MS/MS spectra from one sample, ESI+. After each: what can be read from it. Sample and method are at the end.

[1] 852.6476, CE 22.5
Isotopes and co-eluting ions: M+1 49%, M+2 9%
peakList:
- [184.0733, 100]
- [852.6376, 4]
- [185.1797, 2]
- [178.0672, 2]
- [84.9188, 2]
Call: Ion C49H91NO8P+, likely [M+H]+ of C49H90NO8P; structure open. Class: Glycerophospholipids. (p = 0.86). RT = 9.9 min

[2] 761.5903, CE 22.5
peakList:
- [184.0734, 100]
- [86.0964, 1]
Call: Likely the lipid PC 34:1 (C42H82NO8P, [M+H]+). The selected precursor is its M+1 isotope peak. (p = 0.89) The spectrum may be mixed. RT = 9.9 min

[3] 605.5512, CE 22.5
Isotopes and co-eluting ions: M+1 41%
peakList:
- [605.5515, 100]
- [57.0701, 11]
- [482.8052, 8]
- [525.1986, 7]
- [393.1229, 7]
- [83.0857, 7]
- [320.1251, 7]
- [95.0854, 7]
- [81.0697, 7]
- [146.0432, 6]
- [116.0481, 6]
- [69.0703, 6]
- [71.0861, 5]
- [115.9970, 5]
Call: Ion formula probably C39H73O4+. A better scan would help confirm this. RT = 9.8 min

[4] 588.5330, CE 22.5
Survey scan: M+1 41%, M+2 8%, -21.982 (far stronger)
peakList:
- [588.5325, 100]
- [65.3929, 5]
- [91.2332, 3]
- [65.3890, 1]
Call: The ion is C36H71NNaO3+. Another ion of the same compound would help confirm this. RT = 9.8 min

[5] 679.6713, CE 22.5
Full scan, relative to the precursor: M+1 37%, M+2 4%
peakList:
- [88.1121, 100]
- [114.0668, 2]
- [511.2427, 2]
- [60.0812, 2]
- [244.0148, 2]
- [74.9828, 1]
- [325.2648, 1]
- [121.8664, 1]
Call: Low-mass fragments fit 88.1121 C5H14N+. Formula candidates: C43H87N2O3+ (score 0.40, explains 80%). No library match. RT = 9.9 min

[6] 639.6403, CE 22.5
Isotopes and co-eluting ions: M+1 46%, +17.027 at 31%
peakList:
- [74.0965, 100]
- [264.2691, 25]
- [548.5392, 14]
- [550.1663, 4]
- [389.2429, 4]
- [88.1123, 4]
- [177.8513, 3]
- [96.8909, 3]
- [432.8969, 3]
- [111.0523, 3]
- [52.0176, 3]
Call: Low-mass fragments fit 74.0965 C4H12N+. Formula candidates: C40H83N2O3+ (score 0.58, explains 56%). Top candidate: [M+H]+ of C40H82N2O3. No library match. RT = 9.8 min

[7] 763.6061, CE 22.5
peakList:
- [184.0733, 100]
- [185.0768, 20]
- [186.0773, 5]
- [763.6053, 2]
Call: Likely the lipid PC 34:0 (C42H84NO8P, [M+H]+). The selected precursor is its M+1 isotope peak. (p = 0.90) The spectrum may be mixed. RT = 9.9 min

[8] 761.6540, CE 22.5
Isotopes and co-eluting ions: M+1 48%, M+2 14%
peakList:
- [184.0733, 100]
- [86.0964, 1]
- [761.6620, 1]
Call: Ion C43H90N2O6P+, likely [M+H]+ of C43H89N2O6P; structure open. (p = 0.90). RT = 9.9 min

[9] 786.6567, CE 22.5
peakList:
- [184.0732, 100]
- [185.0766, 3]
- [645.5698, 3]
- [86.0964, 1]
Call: Likely the lipid SM 40:2;O2 (C45H89N2O6P, [M+H]+). The selected precursor is its M+1 isotope peak. (p = 0.85) The spectrum may be mixed. RT = 9.9 min

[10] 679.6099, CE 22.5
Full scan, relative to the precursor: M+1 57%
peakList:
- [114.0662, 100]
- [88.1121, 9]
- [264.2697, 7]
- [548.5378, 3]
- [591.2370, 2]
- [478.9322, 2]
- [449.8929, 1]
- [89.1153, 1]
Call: Low-mass fragments fit 88.1121 C5H14N+. Formula candidates: C40H79N4O4+ (score 0.14, explains 78%). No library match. RT = 9.8 min

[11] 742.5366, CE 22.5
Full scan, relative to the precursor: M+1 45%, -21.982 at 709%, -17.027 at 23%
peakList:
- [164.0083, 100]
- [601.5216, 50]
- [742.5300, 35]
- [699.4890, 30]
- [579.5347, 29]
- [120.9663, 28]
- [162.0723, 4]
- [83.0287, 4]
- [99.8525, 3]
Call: Tentatively the lipid PE 34:0 (C39H78NO8P, [M+Na]+). (p = 0.58). RT = 9.8 min

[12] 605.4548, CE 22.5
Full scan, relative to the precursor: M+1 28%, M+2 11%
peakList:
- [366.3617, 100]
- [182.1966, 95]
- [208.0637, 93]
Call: The ion is C35H66KO5+. Another ion of the same compound would help confirm this. RT = 9.8 min

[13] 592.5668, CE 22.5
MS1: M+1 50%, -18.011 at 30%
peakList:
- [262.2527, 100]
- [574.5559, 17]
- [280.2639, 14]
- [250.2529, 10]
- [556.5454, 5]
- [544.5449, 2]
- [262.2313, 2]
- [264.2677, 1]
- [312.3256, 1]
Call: Mass differences fit H2O to 574.5559. Fragments: 574.5559 C38H72NO2+, 280.2639 C18H34NO+, 262.2527 C18H32N+, 250.2529 C17H32N+. Likely the lipid Cer 38:2;O2 (C38H73NO3, [M+H]+). (p = 0.70). RT = 9.9 min

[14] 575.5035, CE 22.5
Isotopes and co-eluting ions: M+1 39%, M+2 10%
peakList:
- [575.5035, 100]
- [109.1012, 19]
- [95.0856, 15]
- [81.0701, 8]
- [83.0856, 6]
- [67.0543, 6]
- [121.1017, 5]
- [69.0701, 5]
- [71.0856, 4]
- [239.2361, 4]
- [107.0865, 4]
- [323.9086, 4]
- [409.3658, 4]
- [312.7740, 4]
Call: Peaks explained: 109.1012 C8H13+, 95.0856 C7H11+, 81.0701 C6H9+. Ion formula probably C37H67O4+. (p = 0.56). RT = 9.8 min

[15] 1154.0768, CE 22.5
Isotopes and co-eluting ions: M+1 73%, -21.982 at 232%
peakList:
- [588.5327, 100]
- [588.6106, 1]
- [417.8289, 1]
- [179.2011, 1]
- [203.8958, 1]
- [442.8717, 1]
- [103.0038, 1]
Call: Ion formula probably C72H142N2NaO6+. Another ion of the same compound would help confirm this. Much of the strong signal is not assigned to this ion. RT = 9.8 min

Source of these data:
Organism: Homo sapiens
Acquired on: Thermo Q Exactive Orbitrap
Run details: material: HepG2 cells; treatment: desaturase inhibitor; strain: HepG2; time: 24 h; method: Reversed phase; Acquity CSH C18 (100 x 2.1mm, 1.7um); variable: SDC_i
Dataset: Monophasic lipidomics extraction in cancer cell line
